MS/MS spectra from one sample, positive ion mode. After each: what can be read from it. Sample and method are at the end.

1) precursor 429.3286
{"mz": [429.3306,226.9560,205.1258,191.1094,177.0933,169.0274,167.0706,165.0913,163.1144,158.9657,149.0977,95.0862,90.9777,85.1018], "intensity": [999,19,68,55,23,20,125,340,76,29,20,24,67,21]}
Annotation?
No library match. No formula scored well. Low-mass fragments fit 95.0862 C7H11+, 85.1018 C6H13+. Observed at 401 s.

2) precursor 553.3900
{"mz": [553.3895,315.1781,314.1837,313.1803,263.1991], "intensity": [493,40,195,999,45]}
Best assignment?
Likely formula C30H58O5S ([M+Na]+, ion C30H58NaO5S+). Observed at 401 s.
Peaks: 553.3895 = C30H58NaO5S+ precursor; 313.1803 = C15H30NaO3S+; 263.1991 = C15H28NaO2+
Ranked candidates for C30H58O5S [M+Na]+: Didodecyl 3,3'-sulphinylbispropionate, CCCCCCCCCCCCOC(=O)CC[S+]([O-])CCC(=O)OCCCCCCCCCCCC: 0.37; none of these: 0.63

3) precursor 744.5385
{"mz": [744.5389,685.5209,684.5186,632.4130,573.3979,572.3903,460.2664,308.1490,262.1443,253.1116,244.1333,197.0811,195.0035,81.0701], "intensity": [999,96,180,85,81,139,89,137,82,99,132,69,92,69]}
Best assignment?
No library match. No formula scored well. Losses from the precursor: C2H4O2 to 684.5186. Low-mass fragments fit 81.0701 C6H9+. Observed at 401 s.

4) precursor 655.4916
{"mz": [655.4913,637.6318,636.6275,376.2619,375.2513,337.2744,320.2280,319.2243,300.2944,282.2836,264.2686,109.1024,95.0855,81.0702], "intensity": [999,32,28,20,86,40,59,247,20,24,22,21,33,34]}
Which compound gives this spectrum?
Likely formula C39H68O6 ([M+Na]+, ion C39H68NaO6+). A better scan would help confirm this. Observed at 401 s.
Peaks: 655.4913 = C39H68NaO6+ precursor; 375.2513 = C21H36NaO4+; 337.2744 = C21H37O3+; 319.2243 = C18H32NaO3+; 95.0855 = C7H11+; 81.0702 = C6H9+

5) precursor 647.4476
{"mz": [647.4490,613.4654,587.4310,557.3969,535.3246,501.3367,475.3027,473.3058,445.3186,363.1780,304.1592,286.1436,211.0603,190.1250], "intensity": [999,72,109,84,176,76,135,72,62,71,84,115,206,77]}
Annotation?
Likely formula C36H64O8 ([M+Na]+, ion C36H64NaO8+). A better scan would help confirm this. Observed at 401 s.
Peaks: 647.4490 = C36H64NaO8+ precursor; 535.3246 = C28H48NaO8+; 475.3027 = C26H44NaO6+; 445.3186 = C24H45O7+; 363.1780 = C18H28NaO6+; 211.0603 = C10H11O5+

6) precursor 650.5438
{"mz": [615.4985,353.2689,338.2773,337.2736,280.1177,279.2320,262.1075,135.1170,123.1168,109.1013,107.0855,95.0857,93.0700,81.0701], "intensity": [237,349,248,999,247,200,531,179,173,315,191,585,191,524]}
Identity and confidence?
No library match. No formula scored well. Low-mass fragments fit 135.1170 C10H15+, 123.1168 C9H15+, 109.1013 C8H13+, 107.0855 C8H11+, 95.0857 C7H11+, 93.0700 C7H9+, 81.0701 C6H9+. Observed at 402 s.

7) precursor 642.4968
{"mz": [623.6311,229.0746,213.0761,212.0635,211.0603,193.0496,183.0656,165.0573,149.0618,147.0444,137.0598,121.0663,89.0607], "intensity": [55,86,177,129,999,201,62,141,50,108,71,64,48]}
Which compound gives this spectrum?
[M+NH4]+ of C36H64O8; a weak lead is 4,6-bis(tridecoxycarbonyl)cyclohexane-1,3-dicarboxylic acid, CCCCCCCCCCCCCOC(=O)C1CC(C(=O)OCCCCCCCCCCCCC)C(C(=O)O)CC1C(=O)O or something close to it. Class: Carboxylic acids and derivatives. Observed at 403 s.
Peaks: 213.0761 = C10H13O5+; 211.0603 = C10H11O5+; 193.0496 = C10H9O4+; 183.0656 = C9H11O4+; 165.0573 = C12H7N+•; 147.0444 = C9H7O2+; 137.0598 = C8H9O2+

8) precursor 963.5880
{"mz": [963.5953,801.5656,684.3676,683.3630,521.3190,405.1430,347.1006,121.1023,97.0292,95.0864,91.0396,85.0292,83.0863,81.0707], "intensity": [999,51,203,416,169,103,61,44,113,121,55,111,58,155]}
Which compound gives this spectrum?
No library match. No formula scored well. Low-mass fragments fit 97.0292 C5H5O2+, 95.0864 C7H11+, 91.0396 C3H7O3+, 85.0292 C4H5O2+, 83.0863 C6H11+, 81.0707 C6H9+. Observed at 403 s.

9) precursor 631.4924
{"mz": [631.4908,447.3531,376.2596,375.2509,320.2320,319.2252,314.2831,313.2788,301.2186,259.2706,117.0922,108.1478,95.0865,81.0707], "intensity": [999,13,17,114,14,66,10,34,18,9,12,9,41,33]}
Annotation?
Best ion formula, uncertain: C37H68NaO6+. Observed at 403 s.
Peaks: 631.4908 = C37H68NaO6+ precursor; 375.2509 = C21H36NaO4+; 319.2252 = C18H32NaO3+; 95.0865 = C7H11+; 81.0707 = C6H9+

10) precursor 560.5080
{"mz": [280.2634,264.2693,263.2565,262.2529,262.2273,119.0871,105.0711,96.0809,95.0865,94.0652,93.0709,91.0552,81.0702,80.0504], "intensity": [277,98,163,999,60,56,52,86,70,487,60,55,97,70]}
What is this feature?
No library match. No formula scored well. Low-mass fragments fit 96.0809 C6H10N+, 94.0652 C6H8N+, 81.0702 C6H9+. Observed at 403 s.

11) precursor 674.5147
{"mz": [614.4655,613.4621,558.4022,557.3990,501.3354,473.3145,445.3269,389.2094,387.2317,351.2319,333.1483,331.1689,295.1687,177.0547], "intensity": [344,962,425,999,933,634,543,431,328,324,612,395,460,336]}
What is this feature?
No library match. No formula scored well. Observed at 404 s.

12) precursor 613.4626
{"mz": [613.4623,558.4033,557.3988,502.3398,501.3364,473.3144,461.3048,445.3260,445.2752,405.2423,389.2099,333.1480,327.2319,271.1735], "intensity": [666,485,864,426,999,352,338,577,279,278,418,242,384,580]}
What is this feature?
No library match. No formula scored well. Losses from the precursor: C4H8 to 557.3988. Observed at 404 s.

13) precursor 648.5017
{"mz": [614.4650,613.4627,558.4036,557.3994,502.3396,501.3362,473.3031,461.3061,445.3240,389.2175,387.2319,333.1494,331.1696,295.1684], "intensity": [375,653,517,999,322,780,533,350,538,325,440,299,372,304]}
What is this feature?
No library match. No formula scored well. Losses from the precursor: H2O + NH3 to 613.4627. Observed at 404 s.

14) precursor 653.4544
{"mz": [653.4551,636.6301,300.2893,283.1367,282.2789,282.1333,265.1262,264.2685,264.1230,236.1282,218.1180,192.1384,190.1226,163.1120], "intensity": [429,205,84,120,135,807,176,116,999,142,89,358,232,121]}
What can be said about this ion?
Best ion formula, uncertain: C39H66KO5+. Another ion of the same compound would help confirm this. Some main peaks are unassigned, so the spectrum may be mixed. Observed at 405 s.

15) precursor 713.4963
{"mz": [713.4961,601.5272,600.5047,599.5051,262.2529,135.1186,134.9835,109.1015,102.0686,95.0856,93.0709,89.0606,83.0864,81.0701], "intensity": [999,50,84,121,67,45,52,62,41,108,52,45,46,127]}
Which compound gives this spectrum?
Best ion formula, uncertain: C39H71NO8P+. The selected precursor is its M+1 isotope peak. Observed at 406 s.

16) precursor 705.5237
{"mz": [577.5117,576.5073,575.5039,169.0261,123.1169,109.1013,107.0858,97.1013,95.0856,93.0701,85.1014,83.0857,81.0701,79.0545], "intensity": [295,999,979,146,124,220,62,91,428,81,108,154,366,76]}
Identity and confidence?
Composition C38H75NO8P+; not identified further. Class: Glycerophospholipids. The selected precursor is its M+1 isotope peak. Observed at 406 s.

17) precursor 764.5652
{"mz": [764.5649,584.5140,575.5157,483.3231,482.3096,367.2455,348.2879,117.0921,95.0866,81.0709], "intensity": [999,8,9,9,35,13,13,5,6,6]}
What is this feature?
A weak lead: HexCer 36:2;O3, C42H79NO9, [M+Na]+. Observed at 407 s.
Peaks: 764.5649 = C42H79NNaO9+ precursor; 367.2455 = C19H36NaO5+; 348.2879 = C20H39NNaO2+; 117.0921 = C6H13O2+; 81.0709 = C6H9+

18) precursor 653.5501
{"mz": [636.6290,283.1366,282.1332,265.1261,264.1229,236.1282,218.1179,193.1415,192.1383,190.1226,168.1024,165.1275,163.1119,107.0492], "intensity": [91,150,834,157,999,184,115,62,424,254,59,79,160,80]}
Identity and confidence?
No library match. No formula scored well. Low-mass fragments fit 165.1275 C11H17O+, 163.1119 C11H15O+. Observed at 407 s.

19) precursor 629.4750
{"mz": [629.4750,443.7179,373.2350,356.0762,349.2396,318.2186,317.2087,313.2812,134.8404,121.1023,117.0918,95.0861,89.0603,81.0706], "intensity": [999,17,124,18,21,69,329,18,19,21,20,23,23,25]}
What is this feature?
Best ion formula, uncertain: C37H66NaO6+. Observed at 407 s.
Peaks: 629.4750 = C37H66NaO6+ precursor; 373.2350 = C21H34NaO4+; 318.2186 = C20H30O3+•; 317.2087 = C18H30NaO3+; 117.0918 = C6H13O2+; 95.0861 = C7H11+; 81.0706 = C6H9+

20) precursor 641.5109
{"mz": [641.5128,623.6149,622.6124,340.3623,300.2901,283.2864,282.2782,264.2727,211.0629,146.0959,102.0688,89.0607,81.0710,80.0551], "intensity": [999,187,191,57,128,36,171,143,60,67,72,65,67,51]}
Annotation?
Composition C39H70NaO5+; not identified further. A better scan would help confirm this. Observed at 408 s.

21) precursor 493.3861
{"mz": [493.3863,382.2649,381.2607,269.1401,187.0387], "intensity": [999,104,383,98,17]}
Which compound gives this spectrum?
Best ion formula, uncertain: C28H54NaO5+. A better scan would help confirm this. Observed at 409 s.
Peaks: 493.3863 = C28H54NaO5+ precursor; 381.2607 = C20H38NaO5+
Ranked candidates for C28H54O5 [M+Na]+: hexadecyl 2-(2-octan-4-yloxy-2-oxoethoxy)acetate, CCCCCCCCCCCCCCCCOC(=O)COCC(=O)OC(CCC)CCCC: 0.10; none of these: 0.90

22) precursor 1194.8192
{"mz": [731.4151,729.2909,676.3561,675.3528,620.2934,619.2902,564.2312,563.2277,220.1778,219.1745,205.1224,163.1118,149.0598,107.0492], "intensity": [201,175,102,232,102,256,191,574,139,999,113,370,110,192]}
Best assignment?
[M+NH4]+ of C73H108O12, probably Antioxidant 1010, CC(C)(C)c1cc(CCC(=O)OCC(COC(=O)CCc2cc(C(C)(C)C)c(O)c(C(C)(C)C)c2)(COC(=O)CCc2cc(C(C)(C)C)c(O)c(C(C)(C)C)c2)COC(=O)CCc2cc(C(C)(C)C)c(O)c(C(C)(C)C)c2)cc(C(C)(C)C)c1O. Observed at 410 s.
Peaks: 731.4151 = C44H59O9+; 729.2909 = C41H45O12+; 675.3528 = C40H51O9+; 219.1745 = C15H23O+ from *Cc1cc(C(C)(C)C)c(O)c(C(C)(C)C)c1; 205.1224 = C13H17O2+; 163.1118 = C11H15O+; 149.0598 = C9H9O2+; 107.0492 = C7H7O+ hydroxybenzyl
Ranked candidates for C73H108O12 [M+NH4]+: Antioxidant 1010, CC(C)(C)c1cc(CCC(=O)OCC(COC(=O)CCc2cc(C(C)(C)C)c(O)c(C(C)(C)C)c2)(COC(=O)CCc2cc(C(C)(C)C)c(O)c(C(C)(C)C)c2)COC(=O)CCc2cc(C(C)(C)C)c(O)c(C(C)(C)C)c2)cc(C(C)(C)C)c1O: 0.84; none of these: 0.16

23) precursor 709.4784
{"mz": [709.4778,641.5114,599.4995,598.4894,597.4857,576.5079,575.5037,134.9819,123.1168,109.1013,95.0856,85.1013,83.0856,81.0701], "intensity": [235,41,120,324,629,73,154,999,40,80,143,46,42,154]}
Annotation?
[M+Na]+ of C38H71O8P; a weak lead is CCCCCC=CCC=CCCCCCCCCCC(=O)OC(COC(=O)CCCCCCCCCCCCC)COP(=O)(O)OC or something close to it. Observed at 411 s.
Peaks: 709.4778 = C38H71NaO8P+ precursor; 599.4995 = C37H68NaO4+; 134.9819 = CH5NaO4P+; 123.1168 = C9H15+; 109.1013 = C8H13+; 95.0856 = C7H11+; 85.1013 = C6H13+; 83.0856 = C6H11+; 81.0701 = C6H9+
Ranked candidates for C38H71O8P [M+Na]+: CCCCCC=CCC=CCCCCCCCC(=O)OC(COC(=O)CCCCCCCCCCCCCCC)COP(=O)(O)OC: 0.21; CCCC=CCC=CCCCCCCCC(=O)OC(COC(=O)CCCCCCCCCCCCCCCCC)COP(=O)(O)OC: 0.04; CCCCCC=CCC=CCCCCCCCCCC(=O)OC(COC(=O)CCCCCCCCCCCCC)COP(=O)(O)OC: 0.03; CCCCCCC=CCC=CCCCCCCCC(=O)OC(COC(=O)CCCCCCCCCCCCCC)COP(=O)(O)OC: 0.03; none of these: 0.69

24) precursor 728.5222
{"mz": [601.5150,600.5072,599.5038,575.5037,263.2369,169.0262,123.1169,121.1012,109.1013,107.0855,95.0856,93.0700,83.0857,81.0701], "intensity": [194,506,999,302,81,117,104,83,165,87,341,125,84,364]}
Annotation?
[M+NH4]+ of C40H71O8P; probably CCCCCC=CCC=CCCCCCCCC(=O)OCC(COP(=O)(O)OC)OC(=O)CCCCCCCC=CCC=CCCCCC or a near isomer. Observed at 411 s.
Peaks: 599.5038 = C39H67O4+; 575.5037 = C37H67O4+; 263.2369 = C18H31O+; 169.0262 = C4H10O5P+; 123.1169 = C9H15+; 121.1012 = C9H13+; 109.1013 = C8H13+; 107.0855 = C8H11+; 95.0856 = C7H11+; 93.0700 = C7H9+; 83.0857 = C6H11+; 81.0701 = C6H9+
Ranked candidates for C40H71O8P [M+NH4]+: CCCCCC=CCC=CCCCCCCCC(=O)OCC(COP(=O)(O)OC)OC(=O)CCCCCCCC=CCC=CCCCCC: 0.71; CCC=CCC=CCC=CCCCCCCCCCC(=O)OC(COC(=O)CCCCCCCC=CCCCCCC)COP(=O)(O)OC: 0.03; none of these: 0.26

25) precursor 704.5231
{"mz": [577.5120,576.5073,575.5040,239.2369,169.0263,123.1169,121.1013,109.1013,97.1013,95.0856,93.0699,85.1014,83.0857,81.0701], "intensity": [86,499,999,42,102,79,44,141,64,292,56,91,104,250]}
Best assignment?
[M+NH4]+ of C38H71O8P; a weak lead is CCCCCC=CCC=CCCCCCCCC(=O)OC(COC(=O)CCCCCCCCCCCCCCC)COP(=O)(O)OC or something close to it. Observed at 411 s.
Peaks: 575.5040 = C37H67O4+; 239.2369 = C16H31O+; 169.0263 = C4H10O5P+; 123.1169 = C9H15+; 121.1013 = C9H13+; 109.1013 = C8H13+; 97.1013 = C7H13+; 95.0856 = C7H11+; 93.0699 = C7H9+; 85.1014 = C6H13+; 83.0857 = C6H11+; 81.0701 = C6H9+
Ranked candidates for C38H71O8P [M+NH4]+: CCCCCC=CCC=CCCCCCCCC(=O)OC(COC(=O)CCCCCCCCCCCCCCC)COP(=O)(O)OC: 0.54; CCCCCC=CCC=CCCCCCCCC(=O)OCC(COP(=O)(O)OC)OC(=O)CCCCCCCCCCCCCCC (in silico): 0.04; CCCCCC=CCCCCCCCC(=O)OCC(COP(=O)(O)OC)OC(=O)CCCCCCCC=CCCCCCCCCC: 0.03; none of these: 0.39

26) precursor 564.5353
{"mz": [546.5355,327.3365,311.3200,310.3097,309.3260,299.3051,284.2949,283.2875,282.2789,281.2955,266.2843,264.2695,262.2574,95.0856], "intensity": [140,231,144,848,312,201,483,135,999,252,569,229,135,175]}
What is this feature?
A weak lead: Cer 36:2;O2, C36H69NO3, [M+H]+. Observed at 413 s.
Peaks: 310.3097 = C20H40NO+; 284.2949 = C18H38NO+; 282.2789 = C18H36NO+; 266.2843 = C18H36N+; 264.2695 = C18H34N+; 95.0856 = C7H11+

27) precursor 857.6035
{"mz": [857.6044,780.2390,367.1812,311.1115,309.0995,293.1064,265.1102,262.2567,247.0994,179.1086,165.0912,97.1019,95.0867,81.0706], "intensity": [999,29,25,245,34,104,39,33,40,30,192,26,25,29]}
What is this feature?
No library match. No formula scored well. Low-mass fragments fit 97.1019 C7H13+, 81.0706 C6H9+. Observed at 414 s.

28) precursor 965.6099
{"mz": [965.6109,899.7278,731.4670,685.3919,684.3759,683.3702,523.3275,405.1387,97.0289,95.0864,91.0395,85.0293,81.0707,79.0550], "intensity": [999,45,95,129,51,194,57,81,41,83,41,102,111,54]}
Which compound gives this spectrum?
Best ion formula, uncertain: C51H91NaO13P+. A better scan would help confirm this. Observed at 415 s.
Peaks: 965.6109 = C51H91NaO13P+ precursor; 97.0289 = C5H5O2+; 95.0864 = C7H11+; 91.0395 = C3H7O3+; 85.0293 = C4H5O2+; 81.0707 = C6H9+; 79.0550 = C6H7+

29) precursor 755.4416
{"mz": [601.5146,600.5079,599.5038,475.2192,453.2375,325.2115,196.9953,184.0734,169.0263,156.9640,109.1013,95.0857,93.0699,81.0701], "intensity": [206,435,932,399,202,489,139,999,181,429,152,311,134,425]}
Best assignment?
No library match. No formula scored well. Low-mass fragments fit 109.1013 C8H13+, 95.0857 C7H11+, 93.0699 C7H9+, 81.0701 C6H9+. Observed at 416 s.

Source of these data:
Species: Zea mays with Bacillus subtilis
Mass spectrometer: Q-Exactive
Study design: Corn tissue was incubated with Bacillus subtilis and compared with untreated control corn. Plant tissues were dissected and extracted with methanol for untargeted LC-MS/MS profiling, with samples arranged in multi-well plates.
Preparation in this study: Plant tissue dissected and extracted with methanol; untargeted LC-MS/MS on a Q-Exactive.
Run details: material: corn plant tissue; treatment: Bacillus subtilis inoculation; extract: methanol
Study: Corn-Bacillus Interaction V
Tags: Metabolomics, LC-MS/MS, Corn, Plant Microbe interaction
